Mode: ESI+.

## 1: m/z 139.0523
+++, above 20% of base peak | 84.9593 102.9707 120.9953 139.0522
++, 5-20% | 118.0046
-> Reads as inorganic or metal-containing ion. A better scan would help confirm this. Elutes at 93 s.

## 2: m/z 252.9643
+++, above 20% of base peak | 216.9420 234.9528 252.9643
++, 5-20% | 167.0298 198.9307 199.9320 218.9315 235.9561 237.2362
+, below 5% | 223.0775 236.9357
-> Reads as inorganic or metal-containing ion. Elutes at 94 s.

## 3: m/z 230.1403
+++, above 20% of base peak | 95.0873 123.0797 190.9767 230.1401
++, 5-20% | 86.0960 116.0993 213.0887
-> Ion C11H20NO4+, likely [M+H]+ of C11H19NO4; structure open. A better scan would help confirm this. Elutes at 96 s.

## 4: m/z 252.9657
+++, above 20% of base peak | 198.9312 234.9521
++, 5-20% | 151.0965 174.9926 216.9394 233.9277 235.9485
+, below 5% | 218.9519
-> Reads as inorganic or metal-containing ion. Elutes at 96 s.

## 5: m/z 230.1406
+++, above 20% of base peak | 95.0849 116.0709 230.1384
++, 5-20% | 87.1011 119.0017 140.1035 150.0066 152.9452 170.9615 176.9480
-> Ion formula probably C11H20NO4+. A better scan would help confirm this. Elutes at 99 s.

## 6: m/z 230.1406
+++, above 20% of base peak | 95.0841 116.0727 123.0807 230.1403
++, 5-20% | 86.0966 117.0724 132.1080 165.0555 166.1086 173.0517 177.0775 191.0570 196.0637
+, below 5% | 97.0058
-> Ion formula probably C11H20NO4+. A better scan would help confirm this. Elutes at 100 s.

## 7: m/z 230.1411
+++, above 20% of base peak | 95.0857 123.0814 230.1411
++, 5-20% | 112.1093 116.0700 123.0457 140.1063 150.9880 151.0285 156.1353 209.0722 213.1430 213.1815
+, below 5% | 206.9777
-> Fragments: 140.1063 C8H14NO+, 123.0814 C8H11O+, 95.0857 C7H11+. Ion C11H20NO4+, likely [M+H]+ of C11H19NO4; structure open. Elutes at 102 s.

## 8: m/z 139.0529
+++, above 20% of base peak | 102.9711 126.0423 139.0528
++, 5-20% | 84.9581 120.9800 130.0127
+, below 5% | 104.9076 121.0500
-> Reads as inorganic or metal-containing ion. Elutes at 104 s.

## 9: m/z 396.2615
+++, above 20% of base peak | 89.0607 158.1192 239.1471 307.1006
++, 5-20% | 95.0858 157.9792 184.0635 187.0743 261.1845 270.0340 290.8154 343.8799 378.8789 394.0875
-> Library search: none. Candidate ion formulas, none certain: C18H38NO8+ 0.14. Fragments with one fitting formula: 89.0607 C4H9O2+. Often a marker: 89.0607 (polyethylene glycol unit); isomers are possible. Elutes at 105 s.

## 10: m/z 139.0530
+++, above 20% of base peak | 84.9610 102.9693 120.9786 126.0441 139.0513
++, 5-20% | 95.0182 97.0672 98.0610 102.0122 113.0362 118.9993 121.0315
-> Reads as inorganic or metal-containing ion. Elutes at 107 s.

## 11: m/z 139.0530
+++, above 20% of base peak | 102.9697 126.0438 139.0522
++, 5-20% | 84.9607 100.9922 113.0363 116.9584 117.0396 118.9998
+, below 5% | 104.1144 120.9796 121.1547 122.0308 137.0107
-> Reads as inorganic or metal-containing ion. A better scan would help confirm this. Elutes at 108 s.

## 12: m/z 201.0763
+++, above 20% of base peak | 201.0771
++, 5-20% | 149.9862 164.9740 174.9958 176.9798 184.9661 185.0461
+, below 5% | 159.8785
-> Reads as inorganic or metal-containing ion. A better scan would help confirm this. Elutes at 111 s.

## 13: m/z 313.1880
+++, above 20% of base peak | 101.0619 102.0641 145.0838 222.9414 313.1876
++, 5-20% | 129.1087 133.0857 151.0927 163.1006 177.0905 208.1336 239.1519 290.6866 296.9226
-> Ion formula C13H29O8+; adduct and structure open. A better scan would help confirm this. Much of the strong signal is not assigned to this ion. Elutes at 111 s.

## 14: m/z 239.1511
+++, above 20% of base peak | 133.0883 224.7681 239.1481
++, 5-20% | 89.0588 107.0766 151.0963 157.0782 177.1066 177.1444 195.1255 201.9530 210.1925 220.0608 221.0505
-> Ion formula probably C10H23O6+. A better scan would help confirm this. Much of the strong signal is not assigned to this ion. Elutes at 113 s.

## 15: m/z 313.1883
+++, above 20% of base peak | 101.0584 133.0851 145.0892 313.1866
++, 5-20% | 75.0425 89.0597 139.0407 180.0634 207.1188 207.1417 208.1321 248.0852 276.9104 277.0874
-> Ion formula C13H29O8+; adduct and structure open. A better scan would help confirm this. Elutes at 113 s.

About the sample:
Organism: Homo sapiens
MS platform: maXis
Method: C18 reverse phase, ESI positive, maXis
Material: facial skin swab
Extract: ethanol-water 1:1
Clinical group: healthy
Dataset: Shiseido skin samples
